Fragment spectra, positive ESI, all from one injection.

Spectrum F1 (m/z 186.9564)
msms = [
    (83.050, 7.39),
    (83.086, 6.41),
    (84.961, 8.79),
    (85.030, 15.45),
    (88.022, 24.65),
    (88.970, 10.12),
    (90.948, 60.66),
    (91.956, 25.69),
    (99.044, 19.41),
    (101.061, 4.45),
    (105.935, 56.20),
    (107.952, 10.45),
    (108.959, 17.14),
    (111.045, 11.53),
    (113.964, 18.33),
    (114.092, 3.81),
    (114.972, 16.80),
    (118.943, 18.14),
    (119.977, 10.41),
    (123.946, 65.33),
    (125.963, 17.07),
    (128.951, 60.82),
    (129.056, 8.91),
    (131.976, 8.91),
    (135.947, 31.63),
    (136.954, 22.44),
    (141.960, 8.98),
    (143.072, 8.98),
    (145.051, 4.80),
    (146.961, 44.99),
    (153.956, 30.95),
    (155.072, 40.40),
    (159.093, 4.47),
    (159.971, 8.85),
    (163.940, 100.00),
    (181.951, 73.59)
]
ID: Reads as inorganic or metal-containing ion. Confidence 0.80. Elutes at 1.5 min.

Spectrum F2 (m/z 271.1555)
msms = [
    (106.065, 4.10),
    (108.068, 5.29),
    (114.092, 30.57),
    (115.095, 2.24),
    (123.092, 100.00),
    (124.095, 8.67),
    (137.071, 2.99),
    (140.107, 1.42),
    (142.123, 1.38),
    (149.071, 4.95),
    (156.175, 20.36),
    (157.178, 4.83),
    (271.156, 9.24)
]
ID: Ion C15H19N4O+, likely [M+H]+ of C15H18N4O; structure open. Confidence 0.70. Elutes at 1.5 min.
Chance of each structure for C15H18N4O [M+H]+: 1,3-bis(5-amino-2-methylphenyl)urea, Cc1ccc(N)cc1NC(=O)Nc1cc(N)ccc1C: 0.45 | 1,3-bis(3-amino-4-methylphenyl)urea, Cc1ccc(NC(=O)Nc2ccc(C)c(N)c2)cc1N: 0.05 | 1,3-bis(3-amino-2-methylphenyl)urea, Cc1c(N)cccc1NC(=O)Nc1cccc(N)c1C: 0.03 | other: 0.47
Annotated peaks: 106.065: C7H8N+ | 114.092: C6H12NO+ | 123.092: C7H11N2+ | 149.071: C8H9N2O+ | 271.156: C15H19N4O+ precursor

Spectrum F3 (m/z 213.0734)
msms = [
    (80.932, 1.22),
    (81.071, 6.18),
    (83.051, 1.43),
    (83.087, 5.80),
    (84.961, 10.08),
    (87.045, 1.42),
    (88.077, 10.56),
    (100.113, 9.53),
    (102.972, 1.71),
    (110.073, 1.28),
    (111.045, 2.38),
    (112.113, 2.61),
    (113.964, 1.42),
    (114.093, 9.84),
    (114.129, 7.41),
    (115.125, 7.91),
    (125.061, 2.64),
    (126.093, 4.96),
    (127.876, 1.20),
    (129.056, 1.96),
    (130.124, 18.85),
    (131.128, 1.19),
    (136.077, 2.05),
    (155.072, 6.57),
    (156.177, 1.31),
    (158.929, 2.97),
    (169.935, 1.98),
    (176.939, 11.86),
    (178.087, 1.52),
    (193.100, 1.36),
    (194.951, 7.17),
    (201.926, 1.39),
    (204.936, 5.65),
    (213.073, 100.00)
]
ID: Tentative composition C8H14NaO5+. A better scan would help confirm this. Elutes at 1.4 min.

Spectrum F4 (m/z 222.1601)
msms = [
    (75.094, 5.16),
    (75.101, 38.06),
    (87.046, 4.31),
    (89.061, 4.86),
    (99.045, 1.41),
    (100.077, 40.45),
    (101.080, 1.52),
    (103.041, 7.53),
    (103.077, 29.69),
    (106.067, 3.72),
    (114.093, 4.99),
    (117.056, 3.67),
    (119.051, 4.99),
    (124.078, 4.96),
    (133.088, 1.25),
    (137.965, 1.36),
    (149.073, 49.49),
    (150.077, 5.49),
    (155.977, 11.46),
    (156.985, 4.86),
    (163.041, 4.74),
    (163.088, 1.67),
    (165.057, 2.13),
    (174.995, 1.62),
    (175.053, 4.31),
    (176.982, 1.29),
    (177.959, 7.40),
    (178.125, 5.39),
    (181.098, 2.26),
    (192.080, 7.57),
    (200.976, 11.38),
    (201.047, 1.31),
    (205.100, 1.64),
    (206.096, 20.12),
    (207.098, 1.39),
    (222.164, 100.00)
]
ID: Fragments with one fitting formula: 124.078 C7H10NO+. Elutes at 1.4 min.

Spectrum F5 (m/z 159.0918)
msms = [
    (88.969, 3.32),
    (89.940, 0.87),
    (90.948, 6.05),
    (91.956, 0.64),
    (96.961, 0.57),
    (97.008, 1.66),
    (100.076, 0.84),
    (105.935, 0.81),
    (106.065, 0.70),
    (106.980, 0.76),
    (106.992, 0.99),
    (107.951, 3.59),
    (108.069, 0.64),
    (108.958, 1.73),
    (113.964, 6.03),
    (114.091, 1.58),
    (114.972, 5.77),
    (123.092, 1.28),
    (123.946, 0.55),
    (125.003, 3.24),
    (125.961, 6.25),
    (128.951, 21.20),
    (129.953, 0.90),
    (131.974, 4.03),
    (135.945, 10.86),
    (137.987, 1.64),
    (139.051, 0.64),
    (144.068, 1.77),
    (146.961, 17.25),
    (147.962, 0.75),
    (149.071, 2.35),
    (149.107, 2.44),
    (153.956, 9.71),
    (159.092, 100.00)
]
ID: Tentative composition C10H11N2+. This ion alone may not settle the call. Elutes at 1.4 min.

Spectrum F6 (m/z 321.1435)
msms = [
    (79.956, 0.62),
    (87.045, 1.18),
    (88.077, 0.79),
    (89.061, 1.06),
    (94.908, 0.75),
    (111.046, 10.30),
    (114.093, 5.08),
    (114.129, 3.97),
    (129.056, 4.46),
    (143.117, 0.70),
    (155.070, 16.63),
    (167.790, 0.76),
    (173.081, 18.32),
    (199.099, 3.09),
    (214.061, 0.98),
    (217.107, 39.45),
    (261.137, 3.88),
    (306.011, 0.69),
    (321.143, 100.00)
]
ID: Fragments with one fitting formula: 114.129 C7H16N+. Candidate ion formulas, none certain: C16H21N2O5+ (score 0.16, explains 91%). Elutes at 1.5 min.

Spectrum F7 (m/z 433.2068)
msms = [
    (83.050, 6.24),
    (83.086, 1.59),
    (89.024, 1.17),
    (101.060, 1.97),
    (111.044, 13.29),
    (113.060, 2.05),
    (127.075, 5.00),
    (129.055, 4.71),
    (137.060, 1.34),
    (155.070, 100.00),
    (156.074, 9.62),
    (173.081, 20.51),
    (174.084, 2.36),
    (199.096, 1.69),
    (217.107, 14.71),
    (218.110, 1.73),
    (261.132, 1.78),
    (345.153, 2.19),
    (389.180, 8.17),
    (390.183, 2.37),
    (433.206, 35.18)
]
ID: [M+H]+ of C20H32O10; best candidate, uncertain: 1,4,7,14,17,20-hexaoxacyclohexacosane-8,13,21,26-tetrone, O=C1CCCCC(=O)OCCOCCOC(=O)CCCCC(=O)OCCOCCO1. Likely class: Carboxylic acids and derivatives. Confidence 0.67. Elutes at 1.3 min.
Chance of each structure for C20H32O10 [M+H]+: 1,4,7,14,17,20-hexaoxacyclohexacosane-8,13,21,26-tetrone, O=C1CCCCC(=O)OCCOCCOC(=O)CCCCC(=O)OCCOCCO1: 0.67 | other: 0.33
Annotated peaks: 83.050: C5H7O+ | 111.044: C6H7O2+ | 127.075: C7H11O2+ | 129.055: C6H9O3+ | 217.107: C10H17O5+ | 389.180: C18H29O9+ (C2H4O lost) | 433.206: C20H33O10+ precursor

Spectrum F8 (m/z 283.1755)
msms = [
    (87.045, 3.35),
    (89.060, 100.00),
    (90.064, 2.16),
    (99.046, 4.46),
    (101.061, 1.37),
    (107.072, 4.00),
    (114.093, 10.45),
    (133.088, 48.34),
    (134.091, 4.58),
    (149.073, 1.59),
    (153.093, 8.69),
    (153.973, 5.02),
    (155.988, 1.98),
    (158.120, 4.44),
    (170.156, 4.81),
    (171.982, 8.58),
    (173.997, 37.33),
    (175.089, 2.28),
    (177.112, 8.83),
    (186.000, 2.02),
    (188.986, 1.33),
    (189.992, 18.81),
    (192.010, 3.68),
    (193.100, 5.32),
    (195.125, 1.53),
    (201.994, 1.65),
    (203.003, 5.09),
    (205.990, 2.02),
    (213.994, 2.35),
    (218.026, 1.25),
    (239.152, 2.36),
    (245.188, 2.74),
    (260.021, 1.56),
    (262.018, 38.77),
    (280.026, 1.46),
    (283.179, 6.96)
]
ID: Tentatively Hexaethylene glycol, OCCOCCOCCOCCOCCOCCO or a related isomer (C12H26O7, [M+H]+). Confidence 0.60. Elutes at 1.4 min.
Chance of each structure for C12H26O7 [M+H]+: Hexaethylene glycol, OCCOCCOCCOCCOCCOCCO: 0.41 | other: 0.59
Annotated peaks: 89.060: C4H9O2+ | 99.046: C5H7O2+ | 107.072: C4H11O3+ | 133.088: C6H13O3+ | 153.093: C9H13O2+ | 177.112: C8H17O4+

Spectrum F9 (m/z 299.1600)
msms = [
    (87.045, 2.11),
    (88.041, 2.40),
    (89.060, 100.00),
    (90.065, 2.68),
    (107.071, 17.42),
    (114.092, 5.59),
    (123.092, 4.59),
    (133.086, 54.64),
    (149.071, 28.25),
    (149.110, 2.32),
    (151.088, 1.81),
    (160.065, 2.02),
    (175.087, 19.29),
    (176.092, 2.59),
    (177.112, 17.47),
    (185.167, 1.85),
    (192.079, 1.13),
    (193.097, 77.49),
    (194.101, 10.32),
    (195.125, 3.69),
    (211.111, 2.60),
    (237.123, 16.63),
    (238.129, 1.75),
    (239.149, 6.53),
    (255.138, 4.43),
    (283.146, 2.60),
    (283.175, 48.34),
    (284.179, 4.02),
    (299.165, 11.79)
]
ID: Tentative composition C14H23N2O5+. A better scan would help confirm this. Confidence 0.79. Elutes at 1.4 min.
Annotated peaks: 89.060: C4H9O2+ | 107.071: C4H11O3+ | 114.092: C6H12NO+ | 123.092: C7H11N2+ | 133.086: C6H13O3+ | 149.071: C8H9N2O+ | 177.112: C8H17O4+ | 193.097: C10H13N2O2+ | 237.123: C12H17N2O3+ (C2H6O2 lost) | 299.165: C14H23N2O5+ precursor

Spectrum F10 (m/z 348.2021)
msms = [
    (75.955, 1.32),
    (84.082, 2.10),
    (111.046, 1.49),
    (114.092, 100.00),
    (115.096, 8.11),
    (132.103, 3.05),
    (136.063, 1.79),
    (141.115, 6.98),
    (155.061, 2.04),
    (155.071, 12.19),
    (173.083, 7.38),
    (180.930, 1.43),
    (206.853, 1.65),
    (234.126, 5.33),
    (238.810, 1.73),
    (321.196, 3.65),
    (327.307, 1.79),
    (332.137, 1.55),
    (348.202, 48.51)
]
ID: Candidate ion formulas, none certain: C16H30NO7+ (score 0.54, explains 68%). Elutes at 1.5 min.

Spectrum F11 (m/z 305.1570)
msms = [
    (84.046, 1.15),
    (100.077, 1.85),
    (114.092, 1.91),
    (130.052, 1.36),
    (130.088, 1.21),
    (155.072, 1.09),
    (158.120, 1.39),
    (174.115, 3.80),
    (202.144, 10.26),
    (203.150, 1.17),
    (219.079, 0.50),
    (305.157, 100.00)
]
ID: Tentative composition C12H26NaO7+. A better scan would help confirm this. Elutes at 1.5 min.

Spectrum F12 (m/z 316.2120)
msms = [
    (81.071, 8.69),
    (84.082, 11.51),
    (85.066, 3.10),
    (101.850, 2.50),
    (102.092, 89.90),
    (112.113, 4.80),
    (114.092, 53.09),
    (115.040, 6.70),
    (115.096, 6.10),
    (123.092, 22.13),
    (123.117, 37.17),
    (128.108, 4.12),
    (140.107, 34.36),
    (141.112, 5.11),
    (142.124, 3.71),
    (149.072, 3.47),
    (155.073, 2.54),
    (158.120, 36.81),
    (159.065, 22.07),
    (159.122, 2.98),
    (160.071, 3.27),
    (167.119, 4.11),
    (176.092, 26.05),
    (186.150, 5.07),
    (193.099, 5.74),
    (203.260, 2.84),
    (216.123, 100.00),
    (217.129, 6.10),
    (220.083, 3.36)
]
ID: Candidate ion formulas, none certain: C16H30NO5+ (score 0.65, explains 84%). The first would be C16H29NO5 as [M+H]+. If C16H30NO5+: fragment formulas: 216.123 C10H18NO4+, 186.150 C10H20NO2+, 176.092 C7H14NO4+, 159.065 C7H11O4+, 158.120 C8H16NO2+, 140.107 C8H14NO+, 128.108 C7H14NO+, 123.117 C9H15+, 115.040 C5H7O3+, 114.092 C6H12NO+, 112.113 C7H14N+, 102.092 C5H12NO+, 84.082 C5H10N+, 81.071 C6H9+. Elutes at 1.4 min.

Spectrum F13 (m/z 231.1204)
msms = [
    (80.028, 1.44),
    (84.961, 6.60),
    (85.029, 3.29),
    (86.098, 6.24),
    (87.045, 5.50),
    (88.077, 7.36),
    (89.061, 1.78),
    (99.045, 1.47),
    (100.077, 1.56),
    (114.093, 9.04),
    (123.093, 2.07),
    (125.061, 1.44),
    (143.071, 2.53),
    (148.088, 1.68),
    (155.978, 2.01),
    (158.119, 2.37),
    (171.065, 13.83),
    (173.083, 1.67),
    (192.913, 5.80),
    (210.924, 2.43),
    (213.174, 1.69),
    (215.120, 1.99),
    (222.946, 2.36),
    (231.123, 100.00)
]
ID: Fragments with one fitting formula: 123.093 C7H11N2+, 89.061 C4H9O2+, 88.077 C4H10NO+, 86.098 C5H12N+. Elutes at 1.5 min.

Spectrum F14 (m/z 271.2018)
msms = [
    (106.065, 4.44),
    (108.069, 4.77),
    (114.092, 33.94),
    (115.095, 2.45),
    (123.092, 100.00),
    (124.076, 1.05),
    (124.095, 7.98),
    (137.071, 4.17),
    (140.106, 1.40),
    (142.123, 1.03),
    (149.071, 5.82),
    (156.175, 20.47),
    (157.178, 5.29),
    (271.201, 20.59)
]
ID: Tentative composition C14H27N2O3+. Confidence 0.53. Elutes at 1.5 min.
Annotated peaks: 106.065: C7H8N+ | 114.092: C6H12NO+ | 123.092: C7H11N2+ | 137.071: C7H9N2O+ | 149.071: C8H9N2O+ | 156.175: C10H22N+ | 271.201: C14H27N2O3+ precursor

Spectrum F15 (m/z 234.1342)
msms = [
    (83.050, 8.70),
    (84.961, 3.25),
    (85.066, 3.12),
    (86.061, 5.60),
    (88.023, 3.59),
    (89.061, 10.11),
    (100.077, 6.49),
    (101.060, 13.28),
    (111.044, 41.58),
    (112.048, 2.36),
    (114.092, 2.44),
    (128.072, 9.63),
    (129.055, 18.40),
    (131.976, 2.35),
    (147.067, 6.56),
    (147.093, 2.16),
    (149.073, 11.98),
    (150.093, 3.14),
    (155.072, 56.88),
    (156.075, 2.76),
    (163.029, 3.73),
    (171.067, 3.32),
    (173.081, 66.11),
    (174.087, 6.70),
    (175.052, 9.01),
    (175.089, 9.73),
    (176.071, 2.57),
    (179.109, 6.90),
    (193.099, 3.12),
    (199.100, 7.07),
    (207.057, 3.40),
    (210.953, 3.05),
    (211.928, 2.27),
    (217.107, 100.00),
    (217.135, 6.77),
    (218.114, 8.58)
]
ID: Ion formula C10H20NO5+; adduct and structure open. A better scan would help confirm this. Confidence 0.98. Elutes at 1.5 min.
Annotated peaks: 83.050: C5H7O+ | 89.061: C4H9O2+ | 101.060: C5H9O2+ | 111.044: C6H7O2+ | 129.055: C6H9O3+ | 147.067: C6H11O4+ (C4H9NO lost) | 217.107: C10H17O5+ (NH3 lost)

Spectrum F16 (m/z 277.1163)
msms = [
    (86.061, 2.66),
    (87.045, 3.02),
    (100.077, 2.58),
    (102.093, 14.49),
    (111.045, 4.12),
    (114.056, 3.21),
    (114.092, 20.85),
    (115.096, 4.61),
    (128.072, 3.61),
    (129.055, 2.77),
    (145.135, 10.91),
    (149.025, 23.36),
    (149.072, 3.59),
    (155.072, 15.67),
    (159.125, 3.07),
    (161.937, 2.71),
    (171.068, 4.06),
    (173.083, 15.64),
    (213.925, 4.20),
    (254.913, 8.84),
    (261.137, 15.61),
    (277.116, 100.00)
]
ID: Tentative composition C12H18N2NaO4+. Confidence 0.58. Elutes at 1.6 min.
Annotated peaks: 86.061: C4H8NO+ | 87.045: C4H7O2+ | 100.077: C5H10NO+ | 102.093: C5H12NO+ | 111.045: C6H7O2+ | 114.056: C5H8NO2+ | 114.092: C6H12NO+ | 128.072: C6H10NO2+ | 129.055: C6H9O3+ | 149.025: C8H5O3+ | 149.072: C8H9N2O+ | 277.116: C12H18N2NaO4+ precursor

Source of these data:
Source: Homo sapiens
MS platform: Q Exactive
Study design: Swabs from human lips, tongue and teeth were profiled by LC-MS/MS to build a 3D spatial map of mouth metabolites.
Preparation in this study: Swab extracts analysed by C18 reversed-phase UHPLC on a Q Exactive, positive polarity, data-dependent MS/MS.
Method: C18 RP-UHPLC, Q Exactive, positive mode
Material: mouth swab
Project: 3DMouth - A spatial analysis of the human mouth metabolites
Tags: Human, Swab, Mouth, Teeth
